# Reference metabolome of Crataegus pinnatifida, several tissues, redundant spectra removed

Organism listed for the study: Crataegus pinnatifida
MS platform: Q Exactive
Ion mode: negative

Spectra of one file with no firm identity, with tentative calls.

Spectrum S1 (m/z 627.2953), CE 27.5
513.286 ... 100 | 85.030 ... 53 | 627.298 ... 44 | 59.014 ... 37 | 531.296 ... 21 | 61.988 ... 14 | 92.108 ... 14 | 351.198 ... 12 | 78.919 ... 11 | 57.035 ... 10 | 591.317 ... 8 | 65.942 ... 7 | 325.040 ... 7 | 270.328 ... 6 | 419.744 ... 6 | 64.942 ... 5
By mass alone: 85.030 C4H5O2-, 59.014 C2H3O2-, 57.035 C3H5O-. Ranked ion formulas (unconfirmed): C30H47N2O10S- (67% of fragment height).

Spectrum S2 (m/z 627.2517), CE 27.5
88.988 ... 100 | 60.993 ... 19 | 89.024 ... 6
By mass alone: 89.024 C3H5O3-. Ranked ion formulas (unconfirmed): C37H40O7P- (100% of fragment height); C26H43O17- (100% of fragment height); C27H39N4O13- (100% of fragment height).

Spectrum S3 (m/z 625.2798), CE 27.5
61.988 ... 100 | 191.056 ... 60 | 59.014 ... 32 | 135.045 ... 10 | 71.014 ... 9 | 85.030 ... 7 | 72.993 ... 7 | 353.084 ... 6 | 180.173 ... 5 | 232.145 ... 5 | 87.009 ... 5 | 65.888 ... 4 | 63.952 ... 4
By mass alone: 85.030 C4H5O2-, 72.993 C2HO3-, 71.014 C3H3O2-, 59.014 C2H3O2-.

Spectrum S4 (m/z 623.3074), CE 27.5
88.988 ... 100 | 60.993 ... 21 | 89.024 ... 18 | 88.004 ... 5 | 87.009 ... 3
Ranked ion formulas (unconfirmed): C32H47O12- (86% of fragment height). Top candidate: [M-H]- of C32H48O12. Assuming C32H47O12-: main product ions: 89.024 C3H5O3-, 88.988 C2HO4-, 60.993 CHO3-.

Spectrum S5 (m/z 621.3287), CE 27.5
59.014 ... 100 (C2H3O2-) | 497.292 ... 76 (C30H41O6-) | 87.009 ... 52 (C3H3O3-) | 515.302 ... 18 (C30H43O7-)
[M+HCOO]- of C32H48O9; best candidate, uncertain: Oleandrin, COC1CC(OC2CCC3(C)C(CCC4C3CCC3(C)C(C5=CC(=O)OC5)C(OC(C)=O)CC43O)C2)OC(C)C1O. Likely class: Steroids and steroid derivatives.
Structure candidates for C32H48O9 [M+HCOO]-, most likely first: Oleandrin, COC1CC(OC2CCC3(C)C(CCC4C3CCC3(C)C(C5=CC(=O)OC5)C(OC(C)=O)CC43O)C2)OC(C)C1O 0.69; none of these 0.31

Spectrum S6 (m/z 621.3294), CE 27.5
497.292 ... 100 (C30H41O6-) | 59.014 ... 58 (C2H3O2-) | 515.303 ... 16 (C30H43O7-) | 337.182 ... 3
[M+HCOO]- of C32H48O9; best candidate, uncertain: Oleandrin, COC1CC(OC2CCC3(C)C(CCC4C3CCC3(C)C(C5=CC(=O)OC5)C(OC(C)=O)CC43O)C2)OC(C)C1O. Likely class: Steroids and steroid derivatives.
Structure candidates for C32H48O9 [M+HCOO]-, most likely first: Oleandrin, COC1CC(OC2CCC3(C)C(CCC4C3CCC3(C)C(C5=CC(=O)OC5)C(OC(C)=O)CC43O)C2)OC(C)C1O 0.70; none of these 0.30

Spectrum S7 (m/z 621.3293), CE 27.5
59.014 ... 100 (C2H3O2- acetate or sugar cross-ring ion) | 497.292 ... 91 (C30H41O6-) | 515.302 ... 15 (C30H43O7-) | 105.020 ... 5 (C3H5O4-) | 225.092 ... 4 (C15H13O2-)
Likely Oleandrin, COC1CC(OC2CCC3(C)C(CCC4C3CCC3(C)C(C5=CC(=O)OC5)C(OC(C)=O)CC43O)C2)OC(C)C1O (C32H48O9, [M+HCOO]-). Likely class: Steroids and steroid derivatives.
Structure candidates for C32H48O9 [M+HCOO]-, most likely first: Oleandrin, COC1CC(OC2CCC3(C)C(CCC4C3CCC3(C)C(C5=CC(=O)OC5)C(OC(C)=O)CC43O)C2)OC(C)C1O 0.70; none of these 0.30

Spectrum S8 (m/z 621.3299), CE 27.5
497.292 ... 100 (C30H41O6-) | 59.014 ... 94 (C2H3O2-) | 105.019 ... 57 (C3H5O4-) | 515.302 ... 17 (C30H43O7-) | 217.003 ... 15 | 374.993 ... 15 | 174.993 ... 7 | 225.093 ... 4 (C15H13O2-) | 75.009 ... 4 (C2H3O3-) | 87.009 ... 4 (C3H3O3-) | 142.864 ... 3 | 158.828 ... 3
[M+HCOO]- of C32H48O9; best candidate, uncertain: Oleandrin, COC1CC(OC2CCC3(C)C(CCC4C3CCC3(C)C(C5=CC(=O)OC5)C(OC(C)=O)CC43O)C2)OC(C)C1O. Likely class: Steroids and steroid derivatives.
Structure candidates for C32H48O9 [M+HCOO]-, most likely first: Oleandrin, COC1CC(OC2CCC3(C)C(CCC4C3CCC3(C)C(C5=CC(=O)OC5)C(OC(C)=O)CC43O)C2)OC(C)C1O 0.69; none of these 0.31

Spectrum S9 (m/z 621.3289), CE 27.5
59.014 ... 100 (C2H3O2-) | 483.276 ... 51 (C29H39O6-) | 88.988 ... 15 (C2HO4-) | 501.287 ... 8 (C29H41O7-) | 60.993 ... 3
Best ion formula, uncertain: C33H49O11-.

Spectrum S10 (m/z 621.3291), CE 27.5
497.292 ... 100 (C30H41O6-) | 59.014 ... 86 (C2H3O2- acetate or sugar cross-ring ion) | 515.305 ... 18
Likely Oleandrin, COC1CC(OC2CCC3(C)C(CCC4C3CCC3(C)C(C5=CC(=O)OC5)C(OC(C)=O)CC43O)C2)OC(C)C1O (C32H48O9, [M+HCOO]-). Likely class: Steroids and steroid derivatives.
Structure candidates for C32H48O9 [M+HCOO]-, most likely first: Oleandrin, COC1CC(OC2CCC3(C)C(CCC4C3CCC3(C)C(C5=CC(=O)OC5)C(OC(C)=O)CC43O)C2)OC(C)C1O 0.70; none of these 0.30

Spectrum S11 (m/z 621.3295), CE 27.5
59.014 ... 100 (C2H3O2-) | 483.276 ... 38 (C29H39O6-) | 501.286 ... 9 (C29H41O7-)
Best ion formula, uncertain: C33H49O11-. Likely class: Steroids and steroid derivatives.

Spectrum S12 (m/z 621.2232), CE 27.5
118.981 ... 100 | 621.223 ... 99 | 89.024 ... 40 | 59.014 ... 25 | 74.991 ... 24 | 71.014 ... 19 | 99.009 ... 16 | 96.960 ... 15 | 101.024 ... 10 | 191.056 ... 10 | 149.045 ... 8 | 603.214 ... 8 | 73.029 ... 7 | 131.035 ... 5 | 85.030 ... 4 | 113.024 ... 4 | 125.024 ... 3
By mass alone: 149.045 C5H9O5-, 101.024 C4H5O3-, 99.009 C4H3O3-, 89.024 C3H5O3-, 73.029 C3H5O2-, 71.014 C3H3O2-, 59.014 C2H3O2-. Possible markers: 89.024 (lactate). Ranked ion formulas (unconfirmed): C28H37N4O10S- (100% of fragment height); C27H41O14S- (98% of fragment height).

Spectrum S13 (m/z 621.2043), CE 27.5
237.077 ... 100 (C12H13O5-) | 59.014 ... 23 (C2H3O2-) | 87.009 ... 21 (C3H3O3-) | 71.014 ... 19 (C3H3O2-) | 323.100 ... 19 | 279.088 ... 17 (C14H15O6-) | 89.024 ... 14 (C3H5O3-) | 179.071 ... 14 (C10H11O3-) | 236.070 ... 13 (C12H12O5-•) | 113.025 ... 13 (C5H5O3-) | 561.186 ... 12 | 251.093 ... 11 (C13H15O5-) | 101.025 ... 10 (C4H5O3-) | 96.960 ... 9 | 191.057 ... 9 (C7H11O6-) | 116.928 ... 8 | 161.025 ... 8 (C9H5O3-) | 85.029 ... 7 (C4H5O2-) | 135.045 ... 7 (C8H7O2-) | 133.066 ... 6 (C9H9O-) | 221.045 ... 5 (C11H9O5-) | 235.097 ... 5 (C13H15O4-)
Tentatively Glomeratose A, COc1cc(C=CC(=O)OC2C(O)C(CO)OC2(CO)OC2OC(CO)C(O)C(O)C2O)cc(OC)c1OC or a related isomer (C24H34O15, [M+CH3COO]-). Likely class: Cinnamic acids and derivatives.
Structure candidates for C24H34O15 [M+CH3COO]-, most likely first: Glomeratose A, COc1cc(C=CC(=O)OC2C(O)C(CO)OC2(CO)OC2OC(CO)C(O)C(O)C2O)cc(OC)c1OC 0.52; COc1cc(C=CC(=O)OCC2OC(OC3(CO)OC(CO)C(O)C3O)C(O)C(O)C2O)cc(OC)c1OC 0.33; none of these 0.15

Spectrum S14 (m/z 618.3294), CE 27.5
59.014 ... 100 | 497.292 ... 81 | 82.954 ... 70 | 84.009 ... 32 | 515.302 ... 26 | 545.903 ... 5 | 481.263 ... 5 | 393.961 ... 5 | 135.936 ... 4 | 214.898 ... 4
By mass alone: 84.009 C3H2NO2-, 59.014 C2H3O2-.

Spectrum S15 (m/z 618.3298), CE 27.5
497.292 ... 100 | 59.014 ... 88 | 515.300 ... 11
By mass alone: 59.014 C2H3O2-. Ranked ion formulas (unconfirmed): C33H48NO10- (84% of fragment height).

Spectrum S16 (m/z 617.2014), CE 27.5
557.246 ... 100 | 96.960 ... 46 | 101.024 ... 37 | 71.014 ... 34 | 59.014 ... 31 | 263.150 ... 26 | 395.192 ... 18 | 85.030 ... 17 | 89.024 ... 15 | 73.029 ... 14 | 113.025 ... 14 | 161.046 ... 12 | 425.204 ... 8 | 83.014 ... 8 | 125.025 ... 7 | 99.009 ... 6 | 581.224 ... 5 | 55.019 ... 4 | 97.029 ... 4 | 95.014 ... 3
By mass alone: 161.046 C6H9O5-, 125.025 C6H5O3-, 113.025 C5H5O3-, 101.024 C4H5O3-, 99.009 C4H3O3-, 89.024 C3H5O3-, 85.030 C4H5O2-, 83.014 C4H3O2-, 73.029 C3H5O2-, 71.014 C3H3O2-, 59.014 C2H3O2-.

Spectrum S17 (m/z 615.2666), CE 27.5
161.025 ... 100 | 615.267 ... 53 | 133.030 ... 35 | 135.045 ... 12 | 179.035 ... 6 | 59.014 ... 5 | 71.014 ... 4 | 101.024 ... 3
Ranked ion formulas (unconfirmed): C29H43O14- (95% of fragment height). Top candidate: [M-H]- of C29H44O14. Assuming C29H43O14-: main product ions: 179.035 C9H7O4-, 161.025 C9H5O3-, 135.045 C8H7O2-, 133.030 C8H5O2-, 59.014 C2H3O2-.

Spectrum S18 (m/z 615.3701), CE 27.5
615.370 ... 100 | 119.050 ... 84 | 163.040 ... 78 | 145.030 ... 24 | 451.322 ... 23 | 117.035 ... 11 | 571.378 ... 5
Ranked ion formulas (unconfirmed): C39H51O6- (83% of fragment height).

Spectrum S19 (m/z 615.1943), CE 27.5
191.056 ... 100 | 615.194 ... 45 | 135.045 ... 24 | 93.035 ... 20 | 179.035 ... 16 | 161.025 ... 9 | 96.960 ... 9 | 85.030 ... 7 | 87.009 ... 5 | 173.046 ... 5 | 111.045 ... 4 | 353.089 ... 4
Ranked ion formulas (unconfirmed): C27H35O16- (92% of fragment height). Top candidate: [M-H]- of C27H36O16. Assuming C27H35O16-: main product ions: 191.056 C7H11O6-, 179.035 C9H7O4-, 173.046 C7H9O5-, 161.025 C9H5O3-, 135.045 C8H7O2-, 93.035 C6H5O-, 87.009 C3H3O3-, 85.030 C4H5O2-.

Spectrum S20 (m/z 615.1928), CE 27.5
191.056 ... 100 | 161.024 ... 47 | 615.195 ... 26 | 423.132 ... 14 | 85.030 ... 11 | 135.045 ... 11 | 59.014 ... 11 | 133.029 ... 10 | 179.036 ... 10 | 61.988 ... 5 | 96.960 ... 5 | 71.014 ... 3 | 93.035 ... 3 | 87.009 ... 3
By mass alone: 85.030 C4H5O2-, 59.014 C2H3O2-.

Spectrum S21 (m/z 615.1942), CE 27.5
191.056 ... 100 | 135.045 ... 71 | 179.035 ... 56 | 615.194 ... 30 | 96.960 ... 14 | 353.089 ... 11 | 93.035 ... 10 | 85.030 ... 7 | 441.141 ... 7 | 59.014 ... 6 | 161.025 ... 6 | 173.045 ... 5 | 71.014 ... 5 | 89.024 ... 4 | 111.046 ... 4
By mass alone: 93.035 C6H5O-, 85.030 C4H5O2-, 59.014 C2H3O2-. Ranked ion formulas (unconfirmed): C27H35O16- (92% of fragment height); C28H31N4O12- (92% of fragment height).

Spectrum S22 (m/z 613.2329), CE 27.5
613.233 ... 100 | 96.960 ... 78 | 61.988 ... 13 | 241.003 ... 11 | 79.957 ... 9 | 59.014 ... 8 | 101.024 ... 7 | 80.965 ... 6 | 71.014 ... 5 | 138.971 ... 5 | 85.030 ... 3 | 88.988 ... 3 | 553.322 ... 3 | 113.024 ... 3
By mass alone: 101.024 C4H5O3-, 71.014 C3H3O2-, 59.014 C2H3O2-. Ranked ion formulas (unconfirmed): C30H37N4O8S- (96% of fragment height); C29H41O12S- (89% of fragment height).
